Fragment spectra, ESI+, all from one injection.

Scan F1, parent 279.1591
149.023 [999] = C8H5O3+, 201.045 [51], 252.927 [57], 262.181 [140]
Assignment: C16H23O4+; most likely C16H22O4 as [M+H]+. No structure assigned. Class: Benzene and substituted derivatives. A better scan would help confirm this. (p = 0.81). Retention 174 s.
Structure candidates for C16H22O4 [M+H]+, most likely first: Diisobutyl phthalate, CC(C)COC(=O)c1ccccc1C(=O)OCC(C)C 0.15; Octyl hydrogen phthalate, CCCCCCCCOC(=O)c1ccccc1C(=O)O 0.06; Dibutyl phthalate, CCCCOC(=O)c1ccccc1C(=O)OCCCC 0.05; none of these 0.74

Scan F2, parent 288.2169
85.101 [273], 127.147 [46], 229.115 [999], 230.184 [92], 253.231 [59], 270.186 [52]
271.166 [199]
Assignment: Tentative composition C15H30NO4+. A better scan would help confirm this. Much of the strong signal is not assigned to this ion. Retention 177 s.

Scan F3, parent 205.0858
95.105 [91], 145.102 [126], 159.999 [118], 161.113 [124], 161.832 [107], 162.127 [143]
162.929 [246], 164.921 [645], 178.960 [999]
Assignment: Reads as inorganic or metal-containing ion. (p = 0.80). Retention 183 s.

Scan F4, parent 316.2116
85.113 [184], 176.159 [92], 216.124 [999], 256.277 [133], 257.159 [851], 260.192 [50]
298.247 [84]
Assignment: Tentative composition C16H30NO5+. A better scan would help confirm this. Much of the strong signal is not assigned to this ion. Retention 188 s.

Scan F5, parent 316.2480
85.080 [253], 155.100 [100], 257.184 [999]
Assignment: Tentative composition C17H34NO4+. Much of the strong signal is not assigned to this ion. Retention 202 s.

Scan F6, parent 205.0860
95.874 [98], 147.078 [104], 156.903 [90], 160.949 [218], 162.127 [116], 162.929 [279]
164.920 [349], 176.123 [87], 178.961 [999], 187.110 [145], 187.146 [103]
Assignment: Reads as inorganic or metal-containing ion. (p = 0.80). Retention 206 s.

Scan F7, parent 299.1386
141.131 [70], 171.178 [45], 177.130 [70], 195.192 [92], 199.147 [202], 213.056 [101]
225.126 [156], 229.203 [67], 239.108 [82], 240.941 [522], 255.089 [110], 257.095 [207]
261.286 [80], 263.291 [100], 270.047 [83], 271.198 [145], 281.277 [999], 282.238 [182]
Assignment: Tentative composition C17H19N2O3+. A better scan would help confirm this. Much of the strong signal is not assigned to this ion. Retention 210 s.

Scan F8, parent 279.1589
121.101 [54] = C9H13+, 149.023 [999] = C8H5O3+, 162.929 [46], 201.047 [146], 252.929 [179], 262.180 [157]
Assignment: C16H23O4+; most likely C16H22O4 as [M+H]+. No structure assigned. Class: Benzene and substituted derivatives. (p = 0.94). Retention 211 s.
Structure candidates for C16H22O4 [M+H]+, most likely first: Dibutyl phthalate, CCCCOC(=O)c1ccccc1C(=O)OCCCC 0.30; Diisobutyl phthalate, CC(C)COC(=O)c1ccccc1C(=O)OCC(C)C 0.07; MEHP, CCCCC(CC)COC(=O)c1ccccc1C(=O)O 0.05; none of these 0.58

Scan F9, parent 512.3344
104.107 [330] = C5H14NO+, 184.073 [999] = C5H15NO4P+, 494.324 [94] = C24H49NO7P+ loss of H2O, 512.334 [303] = C24H51NO8P+ (precursor)
Assignment: A weak lead: LPC 16:0;O, C24H50NO8P, [M+H]+. (p = 0.99). Retention 212 s.

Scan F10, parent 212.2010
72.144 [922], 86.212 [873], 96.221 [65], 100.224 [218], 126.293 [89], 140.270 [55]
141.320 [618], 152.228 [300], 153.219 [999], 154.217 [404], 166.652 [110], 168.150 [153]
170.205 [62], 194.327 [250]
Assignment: Tentative composition C13H26NO+. A better scan would help confirm this. Much of the strong signal is not assigned to this ion. Retention 216 s.

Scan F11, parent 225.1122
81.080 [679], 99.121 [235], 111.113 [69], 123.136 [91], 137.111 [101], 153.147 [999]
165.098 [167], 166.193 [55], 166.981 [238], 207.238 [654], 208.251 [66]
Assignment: Tentative composition C12H17O4+. A better scan would help confirm this. Much of the strong signal is not assigned to this ion. Retention 220 s.

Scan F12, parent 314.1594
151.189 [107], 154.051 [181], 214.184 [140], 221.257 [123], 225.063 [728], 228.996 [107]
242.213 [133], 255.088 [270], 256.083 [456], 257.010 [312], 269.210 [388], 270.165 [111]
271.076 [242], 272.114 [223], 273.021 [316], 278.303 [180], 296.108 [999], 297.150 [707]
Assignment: The ion is C15H24NO6+. A better scan would help confirm this. Much of the strong signal is not assigned to this ion. Retention 223 s.

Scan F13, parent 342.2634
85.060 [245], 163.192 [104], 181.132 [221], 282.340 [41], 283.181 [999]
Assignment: Tentative composition C19H36NO4+. A better scan would help confirm this. Much of the strong signal is not assigned to this ion. Retention 227 s.

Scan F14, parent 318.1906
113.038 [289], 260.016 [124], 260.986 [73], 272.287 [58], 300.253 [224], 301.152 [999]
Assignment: Tentative composition C15H28NO6+. A better scan would help confirm this. Retention 228 s.

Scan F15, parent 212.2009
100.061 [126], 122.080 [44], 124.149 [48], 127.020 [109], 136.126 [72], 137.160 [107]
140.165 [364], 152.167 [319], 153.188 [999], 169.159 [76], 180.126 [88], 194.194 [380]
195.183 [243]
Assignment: Tentative composition C13H26NO+. A better scan would help confirm this. Much of the strong signal is not assigned to this ion. Retention 233 s.

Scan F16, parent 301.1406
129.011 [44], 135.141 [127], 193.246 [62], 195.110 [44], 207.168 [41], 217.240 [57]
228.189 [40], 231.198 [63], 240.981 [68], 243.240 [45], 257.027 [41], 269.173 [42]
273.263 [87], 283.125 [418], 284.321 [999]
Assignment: Tentative composition C16H22NaO4+. A better scan would help confirm this. Much of the strong signal is not assigned to this ion. Retention 234 s.

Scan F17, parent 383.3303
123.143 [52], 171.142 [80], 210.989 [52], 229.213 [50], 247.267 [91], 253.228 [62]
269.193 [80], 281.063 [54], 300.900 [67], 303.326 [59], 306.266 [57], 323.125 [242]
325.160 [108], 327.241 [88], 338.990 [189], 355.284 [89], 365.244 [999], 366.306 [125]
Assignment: Tentative composition C27H43O+. A better scan would help confirm this. Much of the strong signal is not assigned to this ion. Retention 236 s.

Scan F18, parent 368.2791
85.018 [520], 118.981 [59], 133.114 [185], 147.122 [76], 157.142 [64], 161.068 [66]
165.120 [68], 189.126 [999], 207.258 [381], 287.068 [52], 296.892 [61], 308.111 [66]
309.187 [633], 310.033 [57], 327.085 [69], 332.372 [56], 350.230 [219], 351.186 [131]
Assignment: Tentative composition C21H38NO4+. Much of the strong signal is not assigned to this ion. Retention 247 s.

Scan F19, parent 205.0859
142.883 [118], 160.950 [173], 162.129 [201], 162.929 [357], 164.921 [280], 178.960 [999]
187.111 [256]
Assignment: Reads as inorganic or metal-containing ion. (p = 0.80). Retention 256 s.

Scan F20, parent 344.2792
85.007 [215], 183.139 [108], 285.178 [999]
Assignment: Tentative composition C19H38NO4+. A better scan would help confirm this. Much of the strong signal is not assigned to this ion. Retention 267 s.

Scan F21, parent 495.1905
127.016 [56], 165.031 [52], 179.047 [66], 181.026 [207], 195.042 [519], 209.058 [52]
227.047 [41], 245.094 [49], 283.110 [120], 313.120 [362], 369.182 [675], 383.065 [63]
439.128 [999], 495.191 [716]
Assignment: Neutral losses: C4H8 to 439.128. Formula candidates: C21H37O9P2+ (score 0.55, explains 100%). Top candidate: [M+H]+ of C21H36O9P2. If C21H37O9P2+: fragments: 439.128 C17H29O9P2+, 383.065 C13H21O9P2+, 369.182 C19H30O5P+, 313.120 C15H22O5P+, 283.110 C14H20O4P+, 245.094 C11H18O4P+, 227.047 C10H12O4P+, 209.058 C7H14O5P+, 195.042 C6H12O5P+, 181.026 C5H10O5P+, 179.047 C6H12O4P+, 165.031 C5H10O4P+, 127.016 C2H8O4P+. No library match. Retention 269 s.

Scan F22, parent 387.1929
175.016 [119], 231.078 [77], 275.068 [87], 331.131 [999] = C18H15N6O+ loss of C4H8, 387.193 [105] = C22H23N6O+ (precursor)
Assignment: Tentative composition C22H23N6O+. May be an in-source fragment. (p = 0.64). Retention 274 s.

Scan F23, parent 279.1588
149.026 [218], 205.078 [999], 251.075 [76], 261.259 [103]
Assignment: The ion is C16H23O4+. A better scan would help confirm this. Much of the strong signal is not assigned to this ion. Retention 278 s.

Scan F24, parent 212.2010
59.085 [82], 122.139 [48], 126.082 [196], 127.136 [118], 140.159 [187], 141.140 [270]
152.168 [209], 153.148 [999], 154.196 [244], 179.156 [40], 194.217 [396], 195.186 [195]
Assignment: Tentative composition C13H26NO+. A better scan would help confirm this. Much of the strong signal is not assigned to this ion. Retention 286 s.

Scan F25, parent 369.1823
128.953 [118], 135.117 [70] = C10H15+, 147.117 [72] = C11H15+, 161.133 [97] = C12H17+, 175.015 [53], 175.149 [40] = C13H19+
243.210 [42], 257.057 [178], 313.120 [999] = C17H17N2O4+ loss of C4H8, 327.079 [75]
Assignment: Tentative composition C21H25N2O4+. (p = 0.63). Retention 293 s.

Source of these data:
Organism: Homo sapiens
Acquired on: LTQ Velos ETD
Material: blood plasma
Clinical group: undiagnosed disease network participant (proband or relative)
Method: LC-MS/MS lipidomics positive mode
Data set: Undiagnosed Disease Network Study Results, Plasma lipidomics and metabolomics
